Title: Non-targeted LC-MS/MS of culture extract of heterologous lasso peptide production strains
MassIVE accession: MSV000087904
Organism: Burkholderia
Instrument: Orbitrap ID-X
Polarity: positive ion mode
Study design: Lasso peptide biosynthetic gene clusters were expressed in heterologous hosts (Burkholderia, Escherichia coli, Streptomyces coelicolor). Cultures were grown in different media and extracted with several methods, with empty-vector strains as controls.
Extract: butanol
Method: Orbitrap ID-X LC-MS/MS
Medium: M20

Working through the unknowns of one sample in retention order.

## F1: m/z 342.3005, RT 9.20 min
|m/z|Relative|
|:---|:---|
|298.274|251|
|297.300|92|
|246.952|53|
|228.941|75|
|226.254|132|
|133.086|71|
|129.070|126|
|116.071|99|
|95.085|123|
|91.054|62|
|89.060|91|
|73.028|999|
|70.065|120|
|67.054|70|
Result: Ion formula C20H40NO3+; adduct and structure open. This scan alone may not settle the call.
Peak formulas, by exact mass: 67.054 C5H7+ | 70.065 C4H8N+ | 73.028 C3H5O2+ | 91.054 C7H7+ | 95.085 C7H11+ | 116.071 C5H10NO2+ | 129.070 C10H9+ | 226.254 C15H32N+ (loss of C5H8O3) | 298.274 C18H36NO2+ (loss of C2H4O)

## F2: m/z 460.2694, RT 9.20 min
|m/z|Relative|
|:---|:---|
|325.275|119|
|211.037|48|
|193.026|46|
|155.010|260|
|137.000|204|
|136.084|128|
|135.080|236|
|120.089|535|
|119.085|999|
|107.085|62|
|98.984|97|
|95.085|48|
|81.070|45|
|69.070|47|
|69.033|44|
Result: Ion formula C26H38NO6+; adduct and structure open. This scan alone may not settle the call.

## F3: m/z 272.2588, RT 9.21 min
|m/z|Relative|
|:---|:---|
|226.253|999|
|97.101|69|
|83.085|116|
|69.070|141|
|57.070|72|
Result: Tentatively 2-aminohexadecanoic acid, CCCCCCCCCCCCCCC(N)C(=O)O or a related isomer (C16H33NO2, [M+H]+).
Possible structures for C16H33NO2 [M+H]+ (probability): 2-aminohexadecanoic acid, CCCCCCCCCCCCCCC(N)C(=O)O: 0.51 | none of these: 0.49
Peak formulas, by exact mass: 57.070 C4H9+ | 69.070 C5H9+ | 83.085 C6H11+ (loss of C10H23NO2) | 97.101 C7H13+ (loss of C9H21NO2) | 226.253 C15H32N+ (loss of CH2O2)

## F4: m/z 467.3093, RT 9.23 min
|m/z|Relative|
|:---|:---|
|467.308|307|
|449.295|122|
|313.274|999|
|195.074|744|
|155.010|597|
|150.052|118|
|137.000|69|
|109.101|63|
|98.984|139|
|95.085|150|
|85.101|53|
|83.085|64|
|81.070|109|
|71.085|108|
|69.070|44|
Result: Tentative composition C23H44N2NaO6+. This scan alone may not settle the call.
Peak formulas, by exact mass: 69.070 C5H9+ | 71.085 C5H11+ | 81.070 C6H9+ | 83.085 C6H11+ | 85.101 C6H13+ | 95.085 C7H11+ | 109.101 C8H13+ | 150.052 C6H9NNaO2+ | 195.074 C7H12N2NaO3+ | 313.274 C19H37O3+ (loss of C4H7N2NaO3) | 467.308 C23H44N2NaO6+ precursor

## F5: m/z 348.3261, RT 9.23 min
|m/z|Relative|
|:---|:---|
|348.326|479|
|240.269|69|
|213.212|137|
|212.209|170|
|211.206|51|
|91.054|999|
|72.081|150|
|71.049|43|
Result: C23H42NO+; most likely C23H42NO as [M]+. No structure assigned. Likely class: Benzene and substituted derivatives.
Peak formulas, by exact mass: 71.049 C4H7O+ | 72.081 C4H10N+ | 91.054 C7H7+ | 211.206 C14H27O+ (loss of C9H15N) | 240.269 C16H34N+ (loss of C7H8O) | 348.326 C23H42NO+ precursor

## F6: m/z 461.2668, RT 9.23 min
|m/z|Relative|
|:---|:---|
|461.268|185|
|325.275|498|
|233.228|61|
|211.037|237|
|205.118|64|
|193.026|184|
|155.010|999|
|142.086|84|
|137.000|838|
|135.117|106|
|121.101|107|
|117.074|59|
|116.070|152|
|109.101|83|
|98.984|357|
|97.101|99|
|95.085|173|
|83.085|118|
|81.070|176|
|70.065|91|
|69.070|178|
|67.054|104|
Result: Tentative composition C23H42O7P+. This ion alone may not settle the call.
Peak formulas, by exact mass: 67.054 C5H7+ | 69.070 C5H9+ | 81.070 C6H9+ | 83.085 C6H11+ | 95.085 C7H11+ | 97.101 C7H13+ | 98.984 H4O4P+ | 109.101 C8H13+ | 121.101 C9H13+ | 135.117 C10H15+ | 137.000 C3H6O4P+ | 155.010 C3H8O5P+ | 193.026 C6H10O5P+ | 211.037 C6H12O6P+ | 233.228 C17H29+ | 325.275 C20H37O3+ (loss of C3H5O4P) | 461.268 C23H42O7P+ precursor

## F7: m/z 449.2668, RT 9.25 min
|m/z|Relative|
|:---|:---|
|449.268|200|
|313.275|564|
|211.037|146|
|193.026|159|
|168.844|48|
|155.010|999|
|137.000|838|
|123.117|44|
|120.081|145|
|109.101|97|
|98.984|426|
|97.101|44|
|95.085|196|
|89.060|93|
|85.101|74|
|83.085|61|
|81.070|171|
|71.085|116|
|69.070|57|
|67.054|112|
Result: Fragments with one fitting formula: 120.081 C8H10N+, 109.101 C8H13+, 95.085 C7H11+, 89.060 C4H9O2+, 85.101 C6H13+, 83.085 C6H11+, 81.070 C6H9+, 71.085 C5H11+, 69.070 C5H9+, 67.054 C5H7+. Tentative formulas, best first: C22H42O7P+ (score 0.38, explains 90%).

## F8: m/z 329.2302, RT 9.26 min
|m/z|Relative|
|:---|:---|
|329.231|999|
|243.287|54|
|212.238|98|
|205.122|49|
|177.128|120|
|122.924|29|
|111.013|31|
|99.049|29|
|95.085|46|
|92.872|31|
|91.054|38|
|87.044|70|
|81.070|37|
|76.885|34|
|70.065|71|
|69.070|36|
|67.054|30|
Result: Fragments with one fitting formula: 95.085 C7H11+, 91.054 C7H7+, 87.044 C4H7O2+, 81.070 C6H9+, 70.065 C4H8N+, 69.070 C5H9+, 67.054 C5H7+. Commonly read as 91.054 (benzyl or tropylium), 70.065 (proline immonium), though other structures fit.

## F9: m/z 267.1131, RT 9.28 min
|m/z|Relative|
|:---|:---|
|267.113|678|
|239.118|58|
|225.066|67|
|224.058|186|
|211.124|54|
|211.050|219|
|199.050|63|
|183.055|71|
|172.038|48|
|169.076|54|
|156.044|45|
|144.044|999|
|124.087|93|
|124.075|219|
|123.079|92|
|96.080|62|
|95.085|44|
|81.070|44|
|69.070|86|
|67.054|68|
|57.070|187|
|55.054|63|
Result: C16H15N2O2+; most likely C16H14N2O2 as [M+H]+. No structure assigned.
Peak formulas, by exact mass: 55.054 C4H7+ | 57.070 C4H9+ | 67.054 C5H7+ | 69.070 C5H9+ (loss of C11H6N2O2) | 81.070 C6H9+ (loss of C10H6N2O2) | 96.080 C6H10N+ (loss of C10H5NO2) | 124.075 C7H10NO+ (loss of C9H5NO) | 144.044 C9H6NO+ (loss of C7H9NO) | 156.044 C10H6NO+ (loss of C6H9NO) | 169.076 C11H9N2+ (loss of C5H6O2) | 172.038 C10H6NO2+ (loss of C6H9N) | 183.055 C11H7N2O+ (loss of C5H8O) | 199.050 C11H7N2O2+ (loss of C5H8) | 211.050 C12H7N2O2+ (loss of C4H8) | 211.124 C14H15N2+ (loss of C2O2) | 224.058 C13H8N2O2+• | 225.066 C13H9N2O2+ (loss of C3H6) | 239.118 C15H15N2O+ (loss of CO) | 267.113 C16H15N2O2+ precursor

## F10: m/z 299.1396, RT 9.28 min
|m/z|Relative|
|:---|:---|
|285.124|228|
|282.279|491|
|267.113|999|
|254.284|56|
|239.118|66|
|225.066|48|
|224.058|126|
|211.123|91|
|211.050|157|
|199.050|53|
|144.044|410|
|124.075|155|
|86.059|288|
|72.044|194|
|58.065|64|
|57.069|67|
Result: Tentatively COC(=O)c1nc(CC(C)C)oc1-c1c[nH]c2ccccc12 (C17H18N2O3, [M+H]+). Likely class: Indoles and derivatives.
Possible structures for C17H18N2O3 [M+H]+ (probability): COC(=O)c1nc(CC(C)C)oc1-c1c[nH]c2ccccc12: 0.56 | none of these: 0.44
Peak formulas, by exact mass: 57.069 C4H9+ | 58.065 C3H8N+ | 72.044 C3H6NO+ | 86.059 C4H8NO+ | 124.075 C7H10NO+ (loss of C10H9NO2) | 144.044 C9H6NO+ (loss of C8H13NO2) | 199.050 C11H7N2O2+ (loss of C6H12O) | 211.050 C12H7N2O2+ (loss of C5H12O) | 211.123 C14H15N2+ (loss of C3H4O3) | 224.058 C13H8N2O2+• | 225.066 C13H9N2O2+ (loss of C4H10O) | 239.118 C15H15N2O+ (loss of C2H4O2) | 267.113 C16H15N2O2+ (loss of CH4O) | 285.124 C16H17N2O3+ (loss of CH2)

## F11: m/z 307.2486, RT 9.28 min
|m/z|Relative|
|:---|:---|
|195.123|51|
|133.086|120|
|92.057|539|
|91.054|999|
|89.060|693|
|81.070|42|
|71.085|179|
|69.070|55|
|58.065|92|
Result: Tentatively CCCCCCCCOCCOCCOCCOCCO (C16H34O5, [M+H]+).
Possible structures for C16H34O5 [M+H]+ (probability): CCCCCCCCOCCOCCOCCOCCO: 0.67 | none of these: 0.33
Peak formulas, by exact mass: 69.070 C5H9+ | 71.085 C5H11+ | 81.070 C6H9+ | 89.060 C4H9O2+ | 91.054 C7H7+ | 133.086 C6H13O3+ (loss of C10H22O2) | 195.123 C8H19O5+ (loss of C8H16)

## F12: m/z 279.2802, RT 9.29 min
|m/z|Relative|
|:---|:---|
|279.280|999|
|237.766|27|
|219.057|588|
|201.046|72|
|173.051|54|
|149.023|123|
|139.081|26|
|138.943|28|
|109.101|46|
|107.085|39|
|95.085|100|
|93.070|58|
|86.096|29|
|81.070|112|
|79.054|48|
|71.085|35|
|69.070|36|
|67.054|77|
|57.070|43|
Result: Fragments with one fitting formula: 109.101 C8H13+, 107.085 C8H11+, 95.085 C7H11+, 93.070 C7H9+, 86.096 C5H12N+, 81.070 C6H9+, 79.054 C6H7+, 71.085 C5H11+, 69.070 C5H9+, 67.054 C5H7+, 57.070 C4H9+.

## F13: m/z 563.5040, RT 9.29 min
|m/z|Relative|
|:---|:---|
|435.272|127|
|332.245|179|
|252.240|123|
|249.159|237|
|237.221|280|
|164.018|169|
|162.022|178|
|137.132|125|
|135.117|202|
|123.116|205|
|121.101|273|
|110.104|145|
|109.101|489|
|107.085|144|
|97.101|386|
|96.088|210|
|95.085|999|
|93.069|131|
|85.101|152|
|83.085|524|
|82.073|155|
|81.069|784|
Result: C36H67O4+; most likely C36H68O5 as [M+H-H2O]+. No structure assigned. Likely class: Glycerolipids.
Peak formulas, by exact mass: 81.069 C6H9+ | 83.085 C6H11+ | 85.101 C6H13+ | 93.069 C7H9+ | 95.085 C7H11+ | 97.101 C7H13+ | 107.085 C8H11+ | 109.101 C8H13+ | 121.101 C9H13+ | 123.116 C9H15+ | 135.117 C10H15+ | 137.132 C10H17+ | 237.221 C16H29O+

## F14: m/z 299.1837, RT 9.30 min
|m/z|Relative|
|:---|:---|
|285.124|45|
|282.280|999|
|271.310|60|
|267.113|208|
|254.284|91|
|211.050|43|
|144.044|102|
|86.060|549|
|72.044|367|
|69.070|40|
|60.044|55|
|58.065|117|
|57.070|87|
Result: Fragments with one fitting formula: 86.060 C4H8NO+, 72.044 C3H6NO+, 60.044 C2H6NO+, 58.065 C3H8N+, 57.070 C4H9+.

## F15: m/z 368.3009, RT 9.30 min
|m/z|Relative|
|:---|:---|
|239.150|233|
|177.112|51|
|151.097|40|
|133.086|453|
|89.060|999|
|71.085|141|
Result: Likely 3,6,9,12,15-Pentaoxatricosan-1-ol, CCCCCCCCOCCOCCOCCOCCOCCO (C18H38O6, [M+NH4]+).
Possible structures for C18H38O6 [M+NH4]+ (probability): 3,6,9,12,15-Pentaoxatricosan-1-ol, CCCCCCCCOCCOCCOCCOCCOCCO: 0.71 | none of these: 0.29
Peak formulas, by exact mass: 71.085 C5H11+ (*CCCCC) | 89.060 C4H9O2+ (*CCOCCO) | 133.086 C6H13O3+ (*CCOCCOCCO) | 151.097 C6H15O4+ (*OCCOCCOCCO) | 177.112 C8H17O4+ (*CCOCCOCCOCCO) | 239.150 C10H23O6+ (*OCCOCCOCCOCCOCCO)

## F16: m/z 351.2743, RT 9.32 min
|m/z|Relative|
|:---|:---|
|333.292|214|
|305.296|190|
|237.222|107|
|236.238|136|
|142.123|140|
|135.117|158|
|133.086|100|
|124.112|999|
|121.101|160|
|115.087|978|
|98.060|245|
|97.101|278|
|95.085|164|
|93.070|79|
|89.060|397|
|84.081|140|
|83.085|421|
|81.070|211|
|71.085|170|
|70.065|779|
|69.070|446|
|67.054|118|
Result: Fragments with one fitting formula: 142.123 C8H16NO+, 135.117 C10H15+, 133.086 C6H13O3+, 124.112 C8H14N+, 121.101 C9H13+, 115.087 C5H11N2O+, 98.060 C5H8NO+, 97.101 C7H13+, 95.085 C7H11+, 93.070 C7H9+, 89.060 C4H9O2+, 84.081 C5H10N+, 83.085 C6H11+, 81.070 C6H9+, 71.085 C5H11+, 70.065 C4H8N+, 69.070 C5H9+, 67.054 C5H7+. Commonly read as 89.060 (polyethylene glycol unit), 70.065 (proline immonium), though other structures fit.

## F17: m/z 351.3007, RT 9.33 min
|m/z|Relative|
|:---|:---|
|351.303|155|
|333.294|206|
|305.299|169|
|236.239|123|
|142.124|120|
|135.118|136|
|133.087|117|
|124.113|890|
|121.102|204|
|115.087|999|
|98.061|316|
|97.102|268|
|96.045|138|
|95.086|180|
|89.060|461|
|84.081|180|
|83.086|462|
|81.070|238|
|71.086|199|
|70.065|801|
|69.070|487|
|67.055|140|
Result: Tentative composition C21H39N2O2+.
Peak formulas, by exact mass: 67.055 C5H7+ | 69.070 C5H9+ | 70.065 C4H8N+ | 71.086 C5H11+ | 81.070 C6H9+ | 83.086 C6H11+ | 84.081 C5H10N+ | 95.086 C7H11+ | 96.045 C5H6NO+ | 97.102 C7H13+ | 98.061 C5H8NO+ | 115.087 C5H11N2O+ | 121.102 C9H13+ | 124.113 C8H14N+ | 142.124 C8H16NO+ | 351.303 C21H39N2O2+ precursor

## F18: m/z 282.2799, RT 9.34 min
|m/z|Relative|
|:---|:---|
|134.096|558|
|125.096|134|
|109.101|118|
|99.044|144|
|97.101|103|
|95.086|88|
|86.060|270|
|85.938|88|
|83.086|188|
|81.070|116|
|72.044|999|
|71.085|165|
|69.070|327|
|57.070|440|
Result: Likely the lipid FA 18:1 amide (C18H35NO, [M+H]+).
Peak formulas, by exact mass: 57.070 C4H9+ | 69.070 C5H9+ | 71.085 C5H11+ | 72.044 C3H6NO+ | 81.070 C6H9+ | 83.086 C6H11+ (loss of C12H25NO) | 86.060 C4H8NO+ (loss of C14H28) | 95.086 C7H11+ (loss of C11H25NO) | 97.101 C7H13+ (loss of C11H23NO) | 109.101 C8H13+ (loss of C10H23NO) | 125.096 C8H13O+ (loss of C10H23N)

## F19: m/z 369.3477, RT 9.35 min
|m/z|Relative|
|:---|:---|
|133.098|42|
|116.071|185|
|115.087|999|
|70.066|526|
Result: C22H45N2O2+; most likely C22H44N2O2 as [M+H]+. No structure assigned. This scan alone may not settle the call.
Peak formulas, by exact mass: 70.066 C4H8N+ | 115.087 C5H11N2O+ | 116.071 C5H10NO2+

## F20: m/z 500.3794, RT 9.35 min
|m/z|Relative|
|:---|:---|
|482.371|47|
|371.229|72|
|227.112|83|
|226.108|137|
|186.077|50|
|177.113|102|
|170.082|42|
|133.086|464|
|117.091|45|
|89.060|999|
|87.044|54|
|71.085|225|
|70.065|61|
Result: Tentatively CCCCCCCCOCCOCCOCCOCCOCCOCCOCCOCCO (C24H50O9, [M+NH4]+). Likely class: Organooxygen compounds.
Possible structures for C24H50O9 [M+NH4]+ (probability): CCCCCCCCOCCOCCOCCOCCOCCOCCOCCOCCO: 0.63 | none of these: 0.37
Peak formulas, by exact mass: 71.085 C5H11+ | 87.044 C4H7O2+ | 89.060 C4H9O2+ | 117.091 C6H13O2+ | 133.086 C6H13O3+ | 170.082 C8H12NO3+ | 177.113 C8H17O4+ | 186.077 C8H12NO4+ | 226.108 C11H16NO4+ | 227.112 C8H19O7+ | 371.229 C16H35O9+ (loss of C8H19N) | 482.371 C24H52NO8+ (loss of H2O)

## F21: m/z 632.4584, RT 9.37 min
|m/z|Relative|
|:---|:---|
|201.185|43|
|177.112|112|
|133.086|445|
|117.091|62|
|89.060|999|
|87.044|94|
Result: Tentatively CCCCCCCCOCCOCCOCCOCCOCCOCCOCCOCCOCCOCCOCCO (C30H62O12, [M+NH4]+). Likely class: Organooxygen compounds.
Possible structures for C30H62O12 [M+NH4]+ (probability): CCCCCCCCOCCOCCOCCOCCOCCOCCOCCOCCOCCOCCOCCO: 0.61 | none of these: 0.39
Peak formulas, by exact mass: 87.044 C4H7O2+ | 89.060 C4H9O2+ | 117.091 C6H13O2+ | 133.086 C6H13O3+ | 177.112 C8H17O4+ | 201.185 C12H25O2+

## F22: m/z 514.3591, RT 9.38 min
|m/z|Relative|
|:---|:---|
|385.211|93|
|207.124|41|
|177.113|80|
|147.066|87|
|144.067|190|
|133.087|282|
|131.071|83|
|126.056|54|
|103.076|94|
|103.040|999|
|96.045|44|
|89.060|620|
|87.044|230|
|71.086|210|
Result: Tentatively CCCCCCCCOCCOCCOCCOCCOCCOCCOCCOCC(=O)O (C24H48O10, [M+NH4]+). Likely class: Carboxylic acids and derivatives.
Possible structures for C24H48O10 [M+NH4]+ (probability): CCCCCCCCOCCOCCOCCOCCOCCOCCOCCOCC(=O)O: 0.51 | none of these: 0.49
Peak formulas, by exact mass: 71.086 C5H11+ | 87.044 C4H7O2+ | 89.060 C4H9O2+ | 103.040 C4H7O3+ | 103.076 C5H11O2+ | 131.071 C6H11O3+ | 133.087 C6H13O3+
